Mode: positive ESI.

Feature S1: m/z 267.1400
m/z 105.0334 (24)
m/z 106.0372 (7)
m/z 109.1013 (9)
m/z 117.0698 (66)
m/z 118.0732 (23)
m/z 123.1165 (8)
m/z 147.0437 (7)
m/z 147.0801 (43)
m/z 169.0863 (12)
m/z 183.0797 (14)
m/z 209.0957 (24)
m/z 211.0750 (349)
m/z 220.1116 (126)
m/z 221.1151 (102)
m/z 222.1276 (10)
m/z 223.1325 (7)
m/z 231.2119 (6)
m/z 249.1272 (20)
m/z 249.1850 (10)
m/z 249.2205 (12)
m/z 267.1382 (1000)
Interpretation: Best ion formula, uncertain: C18H19O2+. (p = 0.69). Retention time: 742 s.
Annotated peaks: 105.0334: C7H5O+ (loss of C11H14O); 117.0698: C9H9+ (loss of C9H10O2); 147.0801: C10H11O+ (loss of C8H8O); 183.0797: C13H11O+ (loss of C5H8O); 209.0957: C15H13O+ (loss of C3H6O); 211.0750: C14H11O2+ (loss of C4H8); 249.1272: C18H17O+ (loss of H2O); 267.1382: C18H19O2+ precursor

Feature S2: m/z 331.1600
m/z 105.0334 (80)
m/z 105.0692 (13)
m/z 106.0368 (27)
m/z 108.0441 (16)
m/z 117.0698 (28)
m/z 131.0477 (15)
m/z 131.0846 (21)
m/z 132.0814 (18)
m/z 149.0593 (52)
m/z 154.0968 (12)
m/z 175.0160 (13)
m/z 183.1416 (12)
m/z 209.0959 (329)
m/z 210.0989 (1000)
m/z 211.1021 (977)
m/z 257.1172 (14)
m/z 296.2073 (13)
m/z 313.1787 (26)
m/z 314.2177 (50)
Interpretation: Tentative formulas, best first: C13H23N4O6+ (72% of fragment height). Retention time: 749 s.

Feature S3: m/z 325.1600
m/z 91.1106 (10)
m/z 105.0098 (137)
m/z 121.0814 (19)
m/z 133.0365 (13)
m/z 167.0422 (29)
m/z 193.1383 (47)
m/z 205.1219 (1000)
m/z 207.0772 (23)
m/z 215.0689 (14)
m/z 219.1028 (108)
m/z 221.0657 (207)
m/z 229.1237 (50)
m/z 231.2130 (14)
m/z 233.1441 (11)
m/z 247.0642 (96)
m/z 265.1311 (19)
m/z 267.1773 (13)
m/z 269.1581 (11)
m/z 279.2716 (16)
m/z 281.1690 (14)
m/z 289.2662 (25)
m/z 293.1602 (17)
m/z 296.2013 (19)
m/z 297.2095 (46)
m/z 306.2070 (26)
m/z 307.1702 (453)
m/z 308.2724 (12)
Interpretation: Ion formula C24H21O+; adduct and structure open. A better scan would help confirm this. Some main peaks are unassigned, so the spectrum may be mixed. Retention time: 751 s.

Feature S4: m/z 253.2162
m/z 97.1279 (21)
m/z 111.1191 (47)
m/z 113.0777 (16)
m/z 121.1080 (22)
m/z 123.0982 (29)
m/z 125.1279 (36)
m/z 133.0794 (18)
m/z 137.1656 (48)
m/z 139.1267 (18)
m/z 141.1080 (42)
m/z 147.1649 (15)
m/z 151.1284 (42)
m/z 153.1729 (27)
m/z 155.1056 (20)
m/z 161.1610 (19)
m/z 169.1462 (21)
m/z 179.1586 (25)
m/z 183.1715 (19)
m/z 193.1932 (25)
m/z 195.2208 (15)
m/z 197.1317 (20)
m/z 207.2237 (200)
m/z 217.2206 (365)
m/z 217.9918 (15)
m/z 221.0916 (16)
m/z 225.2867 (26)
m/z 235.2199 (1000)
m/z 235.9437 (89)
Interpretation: Ion formula C16H29O2+; adduct and structure open. A better scan would help confirm this. Some main peaks are unassigned, so the spectrum may be mixed. Retention time: 755 s.

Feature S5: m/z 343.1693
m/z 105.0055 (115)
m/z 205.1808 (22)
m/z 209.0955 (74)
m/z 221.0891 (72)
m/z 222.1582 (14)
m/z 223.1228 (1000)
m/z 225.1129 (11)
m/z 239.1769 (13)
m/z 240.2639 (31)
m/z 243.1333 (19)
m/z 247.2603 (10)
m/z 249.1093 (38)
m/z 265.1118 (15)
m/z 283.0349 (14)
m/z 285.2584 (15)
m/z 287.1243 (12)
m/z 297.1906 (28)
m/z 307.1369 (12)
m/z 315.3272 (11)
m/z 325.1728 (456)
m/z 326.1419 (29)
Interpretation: Best ion formula, uncertain: C24H23O2+. A better scan would help confirm this. Some main peaks are unassigned, so the spectrum may be mixed. Retention time: 756 s.

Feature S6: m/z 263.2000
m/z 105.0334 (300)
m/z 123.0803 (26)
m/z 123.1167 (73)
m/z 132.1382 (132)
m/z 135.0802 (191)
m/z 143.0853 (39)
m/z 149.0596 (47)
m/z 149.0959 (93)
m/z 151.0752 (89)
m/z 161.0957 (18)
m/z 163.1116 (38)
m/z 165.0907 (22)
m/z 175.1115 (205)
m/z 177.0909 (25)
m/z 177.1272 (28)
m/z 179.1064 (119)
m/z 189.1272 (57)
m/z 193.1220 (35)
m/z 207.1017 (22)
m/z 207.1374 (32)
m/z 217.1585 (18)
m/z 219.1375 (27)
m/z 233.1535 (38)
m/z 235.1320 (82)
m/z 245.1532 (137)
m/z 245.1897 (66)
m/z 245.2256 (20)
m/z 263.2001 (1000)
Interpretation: Best ion formula, uncertain: C17H27O2+. (p = 0.89). Retention time: 762 s.
Annotated peaks: 105.0334: C7H5O+ (loss of C10H22O); 123.0803: C8H11O+ (loss of C9H16O); 123.1167: C9H15+ (loss of C8H12O2); 135.0802: C9H11O+ (loss of C8H16O); 143.0853: C11H11+ (loss of C6H16O2); 149.0596: C9H9O2+ (loss of C8H18); 149.0959: C10H13O+ (loss of C7H14O); 151.0752: C9H11O2+ (loss of C8H16); 161.0957: C11H13O+ (loss of C6H14O); 163.1116: C11H15O+ (loss of C6H12O); 165.0907: C10H13O2+ (loss of C7H14); 175.1115: C12H15O+ (loss of C5H12O); 177.0909: C11H13O2+ (loss of C6H14); 177.1272: C12H17O+ (loss of C5H10O); 179.1064: C11H15O2+ (loss of C6H12); 189.1272: C13H17O+ (loss of C4H10O); 193.1220: C12H17O2+ (loss of C5H10); 207.1374: C13H19O2+ (loss of C4H8); 217.1585: C15H21O+ (loss of C2H6O); 219.1375: C14H19O2+ (loss of C3H8); 233.1535: C15H21O2+ (loss of C2H6); 245.1897: C17H25O+ (loss of H2O); 263.2001: C17H27O2+ precursor

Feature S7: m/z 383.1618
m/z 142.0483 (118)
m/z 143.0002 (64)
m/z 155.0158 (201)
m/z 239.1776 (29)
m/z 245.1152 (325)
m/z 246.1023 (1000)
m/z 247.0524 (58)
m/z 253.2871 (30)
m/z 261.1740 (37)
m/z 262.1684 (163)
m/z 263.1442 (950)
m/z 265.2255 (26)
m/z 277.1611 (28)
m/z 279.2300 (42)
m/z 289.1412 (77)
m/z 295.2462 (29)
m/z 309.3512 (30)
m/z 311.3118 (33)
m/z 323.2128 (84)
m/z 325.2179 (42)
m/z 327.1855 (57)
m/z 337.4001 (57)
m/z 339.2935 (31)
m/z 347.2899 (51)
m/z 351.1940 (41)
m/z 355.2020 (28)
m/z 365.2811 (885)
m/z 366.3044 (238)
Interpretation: Likely formula C24H24O3 ([M+Na]+, ion C24H24NaO3+). A better scan would help confirm this. (p = 0.89). Retention time: 771 s.
Annotated peaks: 263.1442: C19H19O+ (loss of C5H5NaO2)

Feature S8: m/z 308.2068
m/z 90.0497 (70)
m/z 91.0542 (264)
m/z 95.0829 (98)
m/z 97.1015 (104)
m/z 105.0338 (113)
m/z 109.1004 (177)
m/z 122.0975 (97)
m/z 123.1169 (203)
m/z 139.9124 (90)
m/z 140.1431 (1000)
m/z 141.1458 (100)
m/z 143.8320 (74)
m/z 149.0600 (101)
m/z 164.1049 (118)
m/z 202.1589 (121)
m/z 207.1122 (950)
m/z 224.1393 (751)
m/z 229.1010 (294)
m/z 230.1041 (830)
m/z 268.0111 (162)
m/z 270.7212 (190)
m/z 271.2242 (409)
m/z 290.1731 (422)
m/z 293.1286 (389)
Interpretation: Low-mass fragments fit 140.1431 C9H18N+, 109.1004 C8H13+, 97.1015 C7H13+, 91.0542 C7H7+. Possible markers: 91.0542 (benzyl or tropylium). Retention time: 776 s.

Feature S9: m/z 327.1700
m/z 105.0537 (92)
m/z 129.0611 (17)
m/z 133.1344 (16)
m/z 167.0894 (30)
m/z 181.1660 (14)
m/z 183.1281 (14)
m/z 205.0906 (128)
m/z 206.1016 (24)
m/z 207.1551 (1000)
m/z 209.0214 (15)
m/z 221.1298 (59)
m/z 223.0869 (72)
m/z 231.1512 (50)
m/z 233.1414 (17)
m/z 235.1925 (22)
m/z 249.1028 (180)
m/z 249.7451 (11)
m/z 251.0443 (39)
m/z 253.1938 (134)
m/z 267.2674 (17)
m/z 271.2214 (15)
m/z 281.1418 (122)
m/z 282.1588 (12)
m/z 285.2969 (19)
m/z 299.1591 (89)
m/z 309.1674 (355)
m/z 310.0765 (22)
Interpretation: Best ion formula, uncertain: C19H23N2O3+. A better scan would help confirm this. Some main peaks are unassigned, so the spectrum may be mixed. Retention time: 781 s.

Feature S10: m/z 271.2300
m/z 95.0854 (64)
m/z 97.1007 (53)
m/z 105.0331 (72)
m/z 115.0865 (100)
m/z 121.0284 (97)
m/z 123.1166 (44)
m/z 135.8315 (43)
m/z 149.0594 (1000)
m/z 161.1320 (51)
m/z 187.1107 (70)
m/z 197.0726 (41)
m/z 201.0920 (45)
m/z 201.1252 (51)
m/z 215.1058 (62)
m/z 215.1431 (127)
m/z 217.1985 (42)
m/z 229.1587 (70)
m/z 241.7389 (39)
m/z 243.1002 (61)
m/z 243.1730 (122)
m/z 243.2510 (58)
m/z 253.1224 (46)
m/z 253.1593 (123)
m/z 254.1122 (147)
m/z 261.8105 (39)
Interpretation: No annotation. Retention time: 781 s.

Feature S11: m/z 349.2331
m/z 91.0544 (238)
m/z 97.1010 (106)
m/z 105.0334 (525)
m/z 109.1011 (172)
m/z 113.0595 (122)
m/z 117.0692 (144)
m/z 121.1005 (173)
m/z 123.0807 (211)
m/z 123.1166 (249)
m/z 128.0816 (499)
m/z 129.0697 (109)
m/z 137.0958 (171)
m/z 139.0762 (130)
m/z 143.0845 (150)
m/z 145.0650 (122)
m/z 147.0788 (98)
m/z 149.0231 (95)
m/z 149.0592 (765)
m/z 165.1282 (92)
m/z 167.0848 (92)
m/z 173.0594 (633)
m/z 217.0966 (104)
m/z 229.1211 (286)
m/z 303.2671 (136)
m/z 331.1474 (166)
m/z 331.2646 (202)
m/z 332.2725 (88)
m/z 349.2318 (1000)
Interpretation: Low-mass fragments fit 165.1282 C11H17O+, 139.0762 C8H11O2+, 129.0697 C10H9+, 123.1166 C9H15+, 123.0807 C8H11O+, 121.1005 C9H13+, 117.0692 C9H9+, 109.1011 C8H13+, 97.1010 C7H13+, 91.0544 C7H7+. Possible markers: 91.0544 (benzyl or tropylium). Retention time: 782 s.

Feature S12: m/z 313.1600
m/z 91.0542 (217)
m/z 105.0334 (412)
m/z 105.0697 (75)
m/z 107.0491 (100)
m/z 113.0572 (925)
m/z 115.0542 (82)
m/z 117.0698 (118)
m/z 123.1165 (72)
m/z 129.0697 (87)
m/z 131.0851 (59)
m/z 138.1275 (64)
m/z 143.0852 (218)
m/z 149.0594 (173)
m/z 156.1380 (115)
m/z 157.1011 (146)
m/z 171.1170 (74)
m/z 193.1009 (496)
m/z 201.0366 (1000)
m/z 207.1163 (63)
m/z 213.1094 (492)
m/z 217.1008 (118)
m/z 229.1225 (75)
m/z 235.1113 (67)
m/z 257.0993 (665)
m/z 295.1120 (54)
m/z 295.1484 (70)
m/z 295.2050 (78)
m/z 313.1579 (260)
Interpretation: Best ion formula, uncertain: C23H21O+. This spectrum alone may not be enough to confirm it. Retention time: 784 s.

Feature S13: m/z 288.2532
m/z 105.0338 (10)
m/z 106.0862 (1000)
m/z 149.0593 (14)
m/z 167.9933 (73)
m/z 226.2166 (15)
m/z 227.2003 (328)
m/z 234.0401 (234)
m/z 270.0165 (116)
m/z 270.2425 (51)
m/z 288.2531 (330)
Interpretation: [M+H]+ of C16H33NO3; a weak lead is Lauryl diethanolamide, CCCCCCCCCCCC(=O)N(CCO)CCO or something close to it. Likely class: Fatty Acyls. (p = 0.63). Retention time: 785 s.
Chance of each structure for C16H33NO3 [M+H]+: Lauryl diethanolamide, CCCCCCCCCCCC(=O)N(CCO)CCO 0.63; not listed 0.37
Annotated peaks: 106.0862: C4H12NO2+ (loss of C12H22O); 227.2003: C14H27O2+ (loss of C2H7NO); 270.2425: C16H32NO2+ (loss of H2O); 288.2531: C16H34NO3+ precursor

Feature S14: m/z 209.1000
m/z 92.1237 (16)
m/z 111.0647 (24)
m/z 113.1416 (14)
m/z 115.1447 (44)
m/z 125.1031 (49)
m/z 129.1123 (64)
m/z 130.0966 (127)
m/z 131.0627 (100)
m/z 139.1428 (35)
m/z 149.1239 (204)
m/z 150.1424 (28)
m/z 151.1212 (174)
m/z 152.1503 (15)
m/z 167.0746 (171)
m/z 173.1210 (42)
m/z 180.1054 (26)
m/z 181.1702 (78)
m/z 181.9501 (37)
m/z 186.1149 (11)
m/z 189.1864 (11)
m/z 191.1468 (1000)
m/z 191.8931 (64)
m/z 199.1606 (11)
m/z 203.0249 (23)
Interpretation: Low-mass fragments fit 130.0966 C5H12N3O+, 129.1123 C5H13N4+. Retention time: 806 s.

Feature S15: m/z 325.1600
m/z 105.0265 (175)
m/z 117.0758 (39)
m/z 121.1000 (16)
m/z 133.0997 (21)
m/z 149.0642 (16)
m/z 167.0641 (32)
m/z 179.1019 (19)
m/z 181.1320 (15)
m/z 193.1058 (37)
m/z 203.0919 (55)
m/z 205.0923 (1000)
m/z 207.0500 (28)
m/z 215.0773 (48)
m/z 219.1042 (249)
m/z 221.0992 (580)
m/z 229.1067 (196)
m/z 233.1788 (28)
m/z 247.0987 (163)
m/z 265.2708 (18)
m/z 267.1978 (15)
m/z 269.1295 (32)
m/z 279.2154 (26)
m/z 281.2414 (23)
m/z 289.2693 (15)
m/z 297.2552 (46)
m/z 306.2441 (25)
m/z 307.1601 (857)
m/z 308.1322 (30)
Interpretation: Ion formula C24H21O+; adduct and structure open. A better scan would help confirm this. Some main peaks are unassigned, so the spectrum may be mixed. Retention time: 810 s.

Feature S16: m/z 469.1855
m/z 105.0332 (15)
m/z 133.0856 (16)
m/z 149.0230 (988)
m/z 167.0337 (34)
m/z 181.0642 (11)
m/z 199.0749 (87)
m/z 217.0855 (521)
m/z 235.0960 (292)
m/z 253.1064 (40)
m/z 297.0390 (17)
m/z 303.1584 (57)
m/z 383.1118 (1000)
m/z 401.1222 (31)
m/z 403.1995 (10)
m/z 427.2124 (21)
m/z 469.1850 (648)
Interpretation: Best ion formula, uncertain: C26H29O8+. (p = 0.58). Retention time: 815 s.
Annotated peaks: 149.0230: C8H5O3+; 199.0749: C13H11O2+; 217.0855: C13H13O3+; 235.0960: C13H15O4+; 253.1064: C13H17O5+; 303.1584: C18H23O4+ (loss of C8H6O4); 383.1118: C21H19O7+ (loss of C5H10O); 469.1850: C26H29O8+ precursor

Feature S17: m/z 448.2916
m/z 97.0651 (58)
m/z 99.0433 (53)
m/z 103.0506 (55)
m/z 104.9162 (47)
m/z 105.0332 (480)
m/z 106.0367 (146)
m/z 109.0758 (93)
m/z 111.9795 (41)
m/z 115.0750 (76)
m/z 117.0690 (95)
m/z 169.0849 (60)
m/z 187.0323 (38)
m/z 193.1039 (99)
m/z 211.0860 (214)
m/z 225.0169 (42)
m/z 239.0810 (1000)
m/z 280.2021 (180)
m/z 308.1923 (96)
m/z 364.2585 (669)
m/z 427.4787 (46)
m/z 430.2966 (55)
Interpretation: Low-mass fragments fit 117.0690 C9H9+, 109.0758 C6H9N2+, 97.0651 C6H9O+. Retention time: 819 s.

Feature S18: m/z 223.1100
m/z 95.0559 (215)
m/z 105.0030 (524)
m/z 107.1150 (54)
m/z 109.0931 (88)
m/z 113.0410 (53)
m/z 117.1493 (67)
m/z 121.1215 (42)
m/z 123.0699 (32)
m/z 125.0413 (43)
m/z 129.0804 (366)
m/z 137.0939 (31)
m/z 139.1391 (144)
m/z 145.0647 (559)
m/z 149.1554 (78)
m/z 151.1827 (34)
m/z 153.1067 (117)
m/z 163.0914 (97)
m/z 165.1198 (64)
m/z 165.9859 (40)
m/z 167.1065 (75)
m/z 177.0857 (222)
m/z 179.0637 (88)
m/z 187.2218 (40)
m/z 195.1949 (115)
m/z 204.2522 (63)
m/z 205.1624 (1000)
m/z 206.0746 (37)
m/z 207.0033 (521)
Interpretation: Ion formula C16H15O+; adduct and structure open. A better scan would help confirm this. Some main peaks are unassigned, so the spectrum may be mixed. Retention time: 822 s.

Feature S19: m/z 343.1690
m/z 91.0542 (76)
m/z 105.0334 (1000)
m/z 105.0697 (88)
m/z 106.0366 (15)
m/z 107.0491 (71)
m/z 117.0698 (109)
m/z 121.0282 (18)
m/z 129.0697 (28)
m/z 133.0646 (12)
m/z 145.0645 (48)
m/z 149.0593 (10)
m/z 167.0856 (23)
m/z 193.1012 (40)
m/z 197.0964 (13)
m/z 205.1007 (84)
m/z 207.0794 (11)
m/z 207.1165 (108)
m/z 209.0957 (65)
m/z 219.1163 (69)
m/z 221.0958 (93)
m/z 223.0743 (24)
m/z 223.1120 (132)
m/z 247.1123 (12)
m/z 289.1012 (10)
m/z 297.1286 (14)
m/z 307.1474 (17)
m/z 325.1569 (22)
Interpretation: Likely formula C24H22O2 ([M+H]+, ion C24H23O2+). (p = 0.74). Retention time: 822 s.
Chance of each structure for C24H22O2 [M+H]+: 1,3,6-triphenylhexane-1,6-dione, O=C(CCC(CC(=O)c1ccccc1)c1ccccc1)c1ccccc1 0.09; O=C(CC(C(=O)CCc1ccccc1)c1ccccc1)c1ccccc1 (in silico) 0.05; not listed 0.86
Annotated peaks: 91.0542: C7H7+; 105.0334: C7H5O+; 105.0697: C8H9+; 107.0491: C7H7O+; 117.0698: C9H9+; 145.0645: C10H9O+ (loss of C14H14O); 193.1012: C15H13+ (loss of C9H10O2); 205.1007: C16H13+ (loss of C8H10O2); 207.1165: C16H15+ (loss of C8H8O2); 209.0957: C15H13O+ (loss of C9H10O); 219.1163: C17H15+ (loss of C7H8O2); 221.0958: C16H13O+ (loss of C8H10O); 223.1120: C16H15O+ (loss of C8H8O)

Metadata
Organism: Homo sapiens
MS platform: LTQ Orbitrap Velos
Preparation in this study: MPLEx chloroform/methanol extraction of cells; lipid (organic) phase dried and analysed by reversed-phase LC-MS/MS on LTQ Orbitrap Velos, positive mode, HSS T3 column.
Sample: treatment: icMERS-CoV infection; time: 0 h; method: lipidomics, positive mode, LC-MS/MS, LTQ Orbitrap Velos; material: primary human airway epithelial cells; extract: MPLEx chloroform/methanol, lipid phase
Title: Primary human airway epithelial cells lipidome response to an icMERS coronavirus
